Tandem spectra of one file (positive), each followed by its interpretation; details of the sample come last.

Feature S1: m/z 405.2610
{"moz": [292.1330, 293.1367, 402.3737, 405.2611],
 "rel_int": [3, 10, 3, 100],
 "assignment": ["", "C14H22NaO5+ loss of C8H16", "", "precursor"]}
Best ion formula, uncertain: C22H38NaO5+. Estimated probability 0.61. RT = 332 s

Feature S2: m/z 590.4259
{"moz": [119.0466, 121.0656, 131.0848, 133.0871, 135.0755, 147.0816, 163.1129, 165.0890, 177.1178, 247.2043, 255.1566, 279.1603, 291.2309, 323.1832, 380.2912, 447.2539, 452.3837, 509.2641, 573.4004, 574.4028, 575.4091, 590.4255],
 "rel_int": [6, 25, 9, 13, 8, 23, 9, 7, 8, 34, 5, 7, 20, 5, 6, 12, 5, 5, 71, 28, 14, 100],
 "assignment": ["", "C8H9O+", "C10H11+", "", "", "", "", "", "", "C17H27O+", "", "C16H23O4+", "C19H31O2+", "C18H27O5+", "", "", "", "", "C31H57O9+ loss of NH3", "", "", "precursor"]}
Tentatively CCCCCCCCCc1ccc(OCCOCCOCCOCCOCCOCCOCCOCCO)cc1 or a related isomer (C31H56O9, [M+NH4]+). Estimated probability 0.50. RT = 377 s.
Chance of each structure for C31H56O9 [M+NH4]+: 0.41 CCCCCCCCCc1ccc(OCCOCCOCCOCCOCCOCCOCCOCCO)cc1 | 0.07 CCCCCCCCCc1ccccc1OCCOCCOCCOCCOCCOCCOCCOCCO | 0.05 CCCCC(CCCC)c1ccc(OCCOCCOCCOCCOCCOCCOCCOCCO)cc1 | 0.03 CCC(C)CCC(CC)c1ccc(OCCOCCOCCOCCOCCOCCOCCOCCO)cc1 | 0.44 not listed

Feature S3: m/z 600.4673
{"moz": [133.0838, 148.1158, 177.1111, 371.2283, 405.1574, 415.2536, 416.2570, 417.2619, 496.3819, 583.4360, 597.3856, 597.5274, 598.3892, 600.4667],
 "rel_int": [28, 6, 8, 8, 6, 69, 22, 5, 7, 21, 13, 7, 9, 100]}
Ion formula C30H66NO10+; adduct and structure open. This scan alone may not settle the call. RT = 379 s

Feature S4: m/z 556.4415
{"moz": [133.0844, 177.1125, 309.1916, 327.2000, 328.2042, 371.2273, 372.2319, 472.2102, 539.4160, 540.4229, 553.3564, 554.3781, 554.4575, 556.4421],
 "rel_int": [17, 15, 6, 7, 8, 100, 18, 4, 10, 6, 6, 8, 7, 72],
 "assignment": ["", "C8H17O4+", "", "C14H31O8+", "", "C16H35O9+ loss of C12H27N", "", "", "C28H59O9+ loss of NH3", "", "", "", "", "precursor"]}
Best ion formula, uncertain: C28H62NO9+. This ion alone may not settle the call. Estimated probability 0.85. RT = 383 s

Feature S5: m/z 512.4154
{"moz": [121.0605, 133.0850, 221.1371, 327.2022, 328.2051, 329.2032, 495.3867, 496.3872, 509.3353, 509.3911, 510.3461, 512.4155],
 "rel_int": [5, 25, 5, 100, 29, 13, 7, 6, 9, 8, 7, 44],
 "assignment": ["", "C6H13O3+", "C10H21O5+", "C14H31O8+ loss of C12H27N", "", "", "C26H55O8+ loss of NH3", "C25H54NO8+ loss of CH4", "", "", "", "precursor"]}
C26H58NO8+; most likely C26H54O8 as [M+NH4]+. No structure assigned. Class: Organooxygen compounds. This scan alone may not settle the call. Estimated probability 0.91. RT = 383 s.
Chance of each structure for C26H54O8 [M+NH4]+: 0.16 Dodecylheptaglycol, CCCCCCCCCCCCOCCOCCOCCOCCOCCOCCOCCO | 0.06 CCCCCCCCCCC(C)OCCOCCOCCOCCOCCOCCOCCO (in silico) | 0.05 CCCCCCCC(CCCC)OCCOCCOCCOCCOCCOCCOCCO | 0.73 not listed

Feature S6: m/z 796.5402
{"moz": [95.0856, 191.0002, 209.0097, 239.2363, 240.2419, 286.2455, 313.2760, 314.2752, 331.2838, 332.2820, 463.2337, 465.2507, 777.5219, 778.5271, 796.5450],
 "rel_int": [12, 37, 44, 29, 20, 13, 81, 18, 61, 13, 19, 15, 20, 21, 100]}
Losses from the precursor: H2O to 778.5271. Fragments with one fitting formula: 95.0856 C7H11+. Formula: undetermined. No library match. RT = 409 s

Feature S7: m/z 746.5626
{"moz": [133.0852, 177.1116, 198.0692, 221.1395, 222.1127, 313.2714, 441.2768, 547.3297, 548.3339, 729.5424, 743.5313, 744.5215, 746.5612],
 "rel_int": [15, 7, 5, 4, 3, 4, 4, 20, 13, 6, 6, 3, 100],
 "assignment": ["C6H13O3+", "C8H17O4+", "", "C10H21O5+", "C12H16NO3+", "C19H37O3+", "", "C24H51O13+ loss of C13H29N", "", "", "", "", "precursor"]}
C37H80NO13+; most likely C37H76O13 as [M+NH4]+. No structure assigned. Class: Organooxygen compounds. Estimated probability 0.70. RT = 410 s.
Chance of each structure for C37H76O13 [M+NH4]+: 0.09 CCCCCCCCCCCCCOCCOCCOCCOCCOCCOCCOCCOCCOCCOCCOCCOCCO | 0.06 CCCCCCCCCCCC(C)OCCOCCOCCOCCOCCOCCOCCOCCOCCOCCOCCOCCO (in silico) | 0.85 not listed

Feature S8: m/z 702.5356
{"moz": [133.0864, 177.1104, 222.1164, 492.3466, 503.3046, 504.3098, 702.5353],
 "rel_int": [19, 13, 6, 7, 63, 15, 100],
 "assignment": ["C6H13O3+", "", "", "", "C22H47O12+ loss of C13H29N", "", "precursor"]}
C35H76NO12+; most likely C35H72O12 as [M+NH4]+. No structure assigned. This scan alone may not settle the call. Estimated probability 0.80. RT = 412 s

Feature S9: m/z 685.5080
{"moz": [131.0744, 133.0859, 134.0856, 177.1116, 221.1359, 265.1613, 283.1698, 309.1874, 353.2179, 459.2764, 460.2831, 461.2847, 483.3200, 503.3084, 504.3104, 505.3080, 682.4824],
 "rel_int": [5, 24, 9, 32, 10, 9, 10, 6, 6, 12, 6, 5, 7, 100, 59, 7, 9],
 "assignment": ["", "C6H13O3+", "", "C8H17O4+", "", "", "C19H23O2+", "", "C16H33O8+", "", "", "", "", "C22H47O12+ loss of C13H26", "", "", ""]}
Best ion formula, uncertain: C35H73O12+. This ion alone may not settle the call. Estimated probability 0.79. RT = 414 s

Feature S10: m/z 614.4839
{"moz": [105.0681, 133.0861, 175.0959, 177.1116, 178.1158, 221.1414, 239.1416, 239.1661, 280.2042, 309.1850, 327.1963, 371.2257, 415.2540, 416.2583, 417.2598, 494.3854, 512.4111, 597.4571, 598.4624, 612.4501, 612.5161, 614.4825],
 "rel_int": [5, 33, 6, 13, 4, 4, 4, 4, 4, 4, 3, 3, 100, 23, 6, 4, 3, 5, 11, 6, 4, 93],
 "assignment": ["", "C6H13O3+", "C8H15O4+", "C8H17O4+", "", "", "C17H19O+", "", "C20H26N+", "", "", "", "C18H39O10+ loss of C13H29N", "", "", "", "", "C31H65O10+ loss of NH3", "", "", "", "precursor"]}
C31H68NO10+; most likely C31H64O10 as [M+NH4]+. No structure assigned. Estimated probability 0.81. RT = 418 s.
Chance of each structure for C31H64O10 [M+NH4]+: 0.05 CCCCCCCCCCCCCOCCOCCOCCOCCOCCOCCOCCOCCOCCO | 0.05 CCCCCCCC(CCCCC)OCCOCCOCCOCCOCCOCCOCCOCCOCCO | 0.03 CCCCCCCCCCCC(C)OCCOCCOCCOCCOCCOCCOCCOCCOCCO (in silico) | 0.87 not listed

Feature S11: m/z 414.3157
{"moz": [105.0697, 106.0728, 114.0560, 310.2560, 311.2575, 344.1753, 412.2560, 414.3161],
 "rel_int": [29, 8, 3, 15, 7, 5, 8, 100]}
Best ion formula, uncertain: C30H40N+. This ion alone may not settle the call. RT = 418 s

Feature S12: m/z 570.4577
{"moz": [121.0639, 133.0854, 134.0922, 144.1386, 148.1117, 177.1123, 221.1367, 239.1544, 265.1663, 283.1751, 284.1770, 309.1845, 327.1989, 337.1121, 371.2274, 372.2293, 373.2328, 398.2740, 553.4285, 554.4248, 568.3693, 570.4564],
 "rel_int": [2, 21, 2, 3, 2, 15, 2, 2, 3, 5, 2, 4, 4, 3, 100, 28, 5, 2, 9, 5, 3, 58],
 "assignment": ["", "C6H13O3+", "", "", "", "C8H17O4+", "", "", "", "C12H27O7+", "", "", "C14H31O8+", "", "C16H35O9+ loss of C13H29N", "", "", "", "C29H61O9+ loss of NH3", "C28H60NO9+ loss of CH4", "", "precursor"]}
Best ion formula, uncertain: C29H64NO9+. Estimated probability 0.65. RT = 421 s.
Chance of each structure for C29H60O9 [M+NH4]+: 0.26 CCCCCCCCCCCC(C)OCCOCCOCCOCCOCCOCCOCCOCCO | 0.03 CCCCCCCCCCC(CC)OCCOCCOCCOCCOCCOCCOCCOCCO (in silico) | 0.71 not listed

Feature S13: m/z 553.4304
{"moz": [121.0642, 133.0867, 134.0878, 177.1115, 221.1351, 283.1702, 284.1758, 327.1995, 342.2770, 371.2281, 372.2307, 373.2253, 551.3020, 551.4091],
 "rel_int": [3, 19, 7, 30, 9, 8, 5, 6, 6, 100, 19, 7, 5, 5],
 "assignment": ["", "C6H13O3+", "", "C8H17O4+", "", "", "", "C14H31O8+", "", "C16H35O9+ loss of C13H26", "", "", "", ""]}
Best ion formula, uncertain: C29H61O9+. Class: Organooxygen compounds. Estimated probability 0.69. RT = 421 s.
Chance of each structure for C29H60O9 [M+H]+: 0.22 CCCCCCCCCCCC(C)OCCOCCOCCOCCOCCOCCOCCOCCO | 0.78 not listed

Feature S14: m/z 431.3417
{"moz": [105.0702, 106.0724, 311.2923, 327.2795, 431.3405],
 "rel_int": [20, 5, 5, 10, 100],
 "assignment": ["C8H9+", "", "", "C22H35N2+ loss of C8H8", "precursor"]}
Best ion formula, uncertain: C30H43N2+. Estimated probability 0.87. RT = 421 s

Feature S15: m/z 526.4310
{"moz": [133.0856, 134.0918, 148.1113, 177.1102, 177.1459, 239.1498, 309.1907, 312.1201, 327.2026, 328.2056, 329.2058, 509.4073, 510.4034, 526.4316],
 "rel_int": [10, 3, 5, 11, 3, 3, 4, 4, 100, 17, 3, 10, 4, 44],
 "assignment": ["", "", "", "", "", "", "", "", "C14H31O8+ loss of C13H29N", "", "", "C27H57O8+ loss of NH3", "", "precursor"]}
C27H60NO8+; most likely C27H56O8 as [M+NH4]+. No structure assigned. Estimated probability 0.77. RT = 423 s.
Chance of each structure for C27H56O8 [M+NH4]+: 0.07 CCCCCCCCCCCC(C)OCCOCCOCCOCCOCCOCCOCCO (in silico) | 0.03 CCCCC(CCCC)(CCCC)OCCOCCOCCOCCOCCOCCOCCO | 0.03 CCCCCCC(CCCCCC)OCCOCCOCCOCCOCCOCCOCCO (in silico) | 0.03 CCCCCCCCCCC(CC)OCCOCCOCCOCCOCCOCCOCCO (in silico) | 0.84 not listed

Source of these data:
Organism: Cyanobacteria
Mass spectrometer: maXis
Study design: A library of fractions from cyanobacterial collections was profiled by LC-MS/MS for natural product discovery on plates 32, 33 and 34. Runs are fractions of different collections plus solvent blanks; no experimental groups are compared.
Project: Cyanobacteria Plate 32 33 34
Accession: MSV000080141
